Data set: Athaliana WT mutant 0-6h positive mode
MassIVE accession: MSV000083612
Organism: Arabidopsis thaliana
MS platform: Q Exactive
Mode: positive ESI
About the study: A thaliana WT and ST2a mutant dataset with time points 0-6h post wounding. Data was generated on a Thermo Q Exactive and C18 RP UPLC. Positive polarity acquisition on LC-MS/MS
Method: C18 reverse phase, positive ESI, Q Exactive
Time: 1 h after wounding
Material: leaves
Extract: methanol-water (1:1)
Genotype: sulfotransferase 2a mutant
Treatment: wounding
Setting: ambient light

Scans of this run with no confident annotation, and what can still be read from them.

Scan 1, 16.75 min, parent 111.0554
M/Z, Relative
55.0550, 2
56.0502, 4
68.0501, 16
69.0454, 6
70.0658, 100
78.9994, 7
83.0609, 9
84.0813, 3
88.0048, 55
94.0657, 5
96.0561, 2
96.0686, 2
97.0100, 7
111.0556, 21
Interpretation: The ion is C5H7N2O+. May be an in-source fragment.

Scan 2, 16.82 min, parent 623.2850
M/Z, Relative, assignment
67.0549, 21, C5H7+
79.0548, 25, C6H7+
81.0704, 28, C6H9+
91.0547, 26, C7H7+
93.0703, 21, C7H9+
95.0496, 11, C6H7O+
105.0702, 20, C8H9+
107.0858, 11, C8H11+
119.0857, 11, C9H11+
131.0856, 13, C10H11+
257.1897, 12, 
275.2003, 58, 
563.2649, 100, C34H35N4O4+ (C2H4O2 lost)
623.2861, 13, C36H39N4O6+ precursor
Interpretation: Ion formula probably C36H39N4O6+. This ion alone may not settle the call. Confidence 0.82.

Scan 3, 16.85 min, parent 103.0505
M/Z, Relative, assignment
58.0659, 5, 
59.0610, 100, C2H7N2+ (CO2 lost)
60.0450, 63, C2H6NO+ (HNCO lost)
61.0403, 17, 
61.0421, 3, 
61.0484, 13, 
75.0558, 3, 
80.0352, 3, 
82.0143, 4, 
85.0766, 5, 
86.0605, 4, 
88.9936, 3, 
100.0247, 9, 
103.0506, 7, C3H7N2O2+ precursor
Interpretation: Ion C3H7N2O2+, likely [M+H]+ of C3H6N2O2; structure open. Confidence 0.83.
Ranked candidates for C3H6N2O2 [M+H]+: Cycloserine, NC1CONC1=O 0.34; 3-Amino-2-oxazolidone, NN1CCOC1=O 0.05; other 0.61

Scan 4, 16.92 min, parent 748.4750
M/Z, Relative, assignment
57.0705, 13, C4H9+
67.0549, 14, C5H7+
79.0548, 14, C6H7+
81.0705, 52, C6H9+
95.0860, 14, C7H11+
109.0651, 15, C7H9O+
111.0443, 14, C6H7O2+
137.0597, 100, C8H9O2+
231.1743, 16, C16H23O+
249.1847, 21, C16H25O2+
277.1797, 89, C17H25O3+
295.1902, 17, C17H27O4+
313.2733, 17, C19H37O3+
589.4465, 17, C36H61O6+
Interpretation: Ion formula probably C38H71NO11P+. Confidence 0.52.

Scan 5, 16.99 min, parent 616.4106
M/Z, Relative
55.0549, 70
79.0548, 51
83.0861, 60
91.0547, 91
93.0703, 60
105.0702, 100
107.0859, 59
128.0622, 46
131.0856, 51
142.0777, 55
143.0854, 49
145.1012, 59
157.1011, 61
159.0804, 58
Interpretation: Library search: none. Ranked ion formulas (unconfirmed): C36H59NO5P+ 0.16. By mass alone: 157.1011 C12H13+, 145.1012 C11H13+, 143.0854 C11H11+, 131.0856 C10H11+, 107.0859 C8H11+, 105.0702 C8H9+, 93.0703 C7H9+, 91.0547 C7H7+, 83.0861 C6H11+, 79.0548 C6H7+, 55.0549 C4H7+. Commonly read as 91.0547 (benzyl or tropylium), though other structures fit.

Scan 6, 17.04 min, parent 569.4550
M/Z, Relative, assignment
55.0549, 27, C4H7+
67.0549, 100, C5H7+
69.0705, 21, C5H9+
79.0548, 58, C6H7+
81.0704, 94, C6H9+
91.0547, 54, C7H7+
93.0703, 54, C7H9+
95.0859, 47, C7H11+
105.0702, 35, C8H9+
107.0859, 23, C8H11+
119.0857, 28, C9H11+
121.1014, 21, C9H13+
133.1013, 23, C10H13+
569.4560, 25, C37H61O4+ precursor
Interpretation: Ion formula probably C37H61O4+.

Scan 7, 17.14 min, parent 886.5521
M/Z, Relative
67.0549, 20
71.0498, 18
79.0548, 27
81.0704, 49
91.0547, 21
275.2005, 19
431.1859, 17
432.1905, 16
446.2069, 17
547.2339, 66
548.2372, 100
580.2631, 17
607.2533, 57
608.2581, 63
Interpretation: Ion C55H73N4O6+, likely [M+H]+ of C55H72N4O6; structure open. Class: Tetrapyrroles and derivatives. What was isolated is the M+1 isotope of that ion. Confidence 0.74.

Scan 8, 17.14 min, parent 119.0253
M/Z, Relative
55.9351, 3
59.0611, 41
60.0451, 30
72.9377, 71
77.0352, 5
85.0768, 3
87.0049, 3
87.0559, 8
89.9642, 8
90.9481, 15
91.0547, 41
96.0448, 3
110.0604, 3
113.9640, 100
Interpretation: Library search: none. No confident formula.

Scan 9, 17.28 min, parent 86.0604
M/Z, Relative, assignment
55.0185, 11, C3H3O+ (CH5N lost)
56.0502, 3, C3H6N+ (CH2O lost)
58.0295, 3, C2H4NO+ (C2H4 lost)
58.0658, 74, C3H8N+ (CO lost)
59.0692, 7, 
68.0501, 11, C4H6N+ (H2O lost)
69.0341, 6, C4H5O+ (NH3 lost)
69.0535, 13, 
69.0580, 18, 
69.0705, 6, 
70.0657, 4, 
71.0610, 8, 
71.0736, 7, 
86.0606, 100, C4H8NO+ precursor
Interpretation: Ion C4H8NO+, likely [M+H]+ of C4H7NO; structure open. Confidence 0.80.

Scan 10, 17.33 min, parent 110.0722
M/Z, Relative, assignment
56.0501, 5, C3H6N+ (C2H2N2 lost)
68.0501, 16, C4H6N+ (CH2N2 lost)
69.0454, 7, C3H5N2+ (C2H3N lost)
70.0657, 100, C4H8N+ (CN2 lost)
71.0735, 4, 
78.9996, 4, 
83.0608, 7, C4H7N2+ (HCN lost)
84.0813, 3, 
88.0048, 33, 
94.0655, 6, 
96.0686, 5, 
97.0100, 6, 
110.0715, 8, C5H8N3+ precursor
Interpretation: Ion C5H8N3+, likely [M+H]+ of C5H7N3; structure open. Confidence 0.78.

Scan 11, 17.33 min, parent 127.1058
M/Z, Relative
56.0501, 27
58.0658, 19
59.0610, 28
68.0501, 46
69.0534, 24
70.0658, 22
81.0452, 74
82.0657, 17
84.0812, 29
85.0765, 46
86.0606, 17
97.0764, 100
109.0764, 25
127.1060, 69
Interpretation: Ion C6H12N3+, likely [M+H]+ of C6H11N3; structure open. What was isolated is the M+1 isotope of that ion. Confidence 0.74.

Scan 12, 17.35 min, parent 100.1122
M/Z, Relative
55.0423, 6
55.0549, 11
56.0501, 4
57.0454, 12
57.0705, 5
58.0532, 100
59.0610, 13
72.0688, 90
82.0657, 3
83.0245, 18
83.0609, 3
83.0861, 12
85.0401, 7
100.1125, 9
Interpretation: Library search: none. No confident formula. Mass differences fit NH3 to 83.0861, C2H7N to 55.0549. By mass alone: 83.0861 C6H11+, 55.0549 C4H7+.

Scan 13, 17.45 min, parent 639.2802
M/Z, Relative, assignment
221.1072, 19, C15H13N2+
223.1227, 19, C15H15N2+
235.1225, 16, 
249.1019, 14, 
509.2536, 23, 
537.2494, 67, 
551.2641, 27, 
561.2490, 44, 
565.2440, 68, C33H33N4O5+ (C3H6O2 lost)
569.2753, 100, C33H37N4O5+ (C3H2O2 lost)
579.2596, 36, C34H35N4O5+ (C2H4O2 lost)
597.2703, 88, C34H37N4O6+ (C2H2O lost)
607.2553, 23, C35H35N4O6+ (CH4O lost)
611.2860, 14, C35H39N4O6+ (CO lost)
Interpretation: Ion C36H39N4O7+, likely [M+H]+ of C36H38N4O7; structure open. Confidence 0.75.

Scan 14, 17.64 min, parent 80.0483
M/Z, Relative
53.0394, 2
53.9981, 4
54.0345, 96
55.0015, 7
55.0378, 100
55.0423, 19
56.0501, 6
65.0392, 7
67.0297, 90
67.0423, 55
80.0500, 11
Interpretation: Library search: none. No confident formula. By mass alone: 65.0392 C5H5+, 56.0501 C3H6N+, 54.0345 C3H4N+.

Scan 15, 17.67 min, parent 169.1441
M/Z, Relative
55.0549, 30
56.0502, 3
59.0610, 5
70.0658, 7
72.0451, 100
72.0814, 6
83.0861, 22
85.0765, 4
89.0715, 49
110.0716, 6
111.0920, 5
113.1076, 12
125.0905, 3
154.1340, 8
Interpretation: The ion is C8H17N4+. A better scan would help confirm this. Some main peaks are unassigned, so the spectrum may be mixed.
